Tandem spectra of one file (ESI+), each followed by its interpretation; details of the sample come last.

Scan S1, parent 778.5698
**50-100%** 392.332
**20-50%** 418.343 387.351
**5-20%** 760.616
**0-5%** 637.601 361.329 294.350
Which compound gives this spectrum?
Ion formula C45H81NO7P+; adduct and structure open. A better scan would help confirm this. Retention time: 21.7 min.

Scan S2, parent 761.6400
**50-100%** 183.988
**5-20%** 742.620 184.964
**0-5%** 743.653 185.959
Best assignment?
Tentatively the lipid SM 38:1;O2 (C43H87N2O6P, [M+H]+). What was isolated is the M+2 isotope of that ion. (p = 0.69). Retention time: 21.8 min.

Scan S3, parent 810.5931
**50-100%** 627.530 184.073 146.981 [C2H5NaO4P+]
**20-50%** 628.534 606.552 605.549 [C39H73O4+]
**5-20%** 810.596 [C44H86NNaO8P+ (precursor)] 752.527 751.522 [C41H77NaO8P+ (C3H9N lost)] 467.253 [C23H41NaO6P+]
**0-5%** 629.540 265.252 185.076 147.985 125.000
What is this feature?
Ion formula probably C44H86NNaO8P+. A better scan would help confirm this. (p = 0.88). Retention time: 21.8 min.

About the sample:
Source: Homo sapiens
Instrument: LTQ Velos ETD
Method: LC-MS/MS lipidomics positive mode
Material: blood plasma
Clinical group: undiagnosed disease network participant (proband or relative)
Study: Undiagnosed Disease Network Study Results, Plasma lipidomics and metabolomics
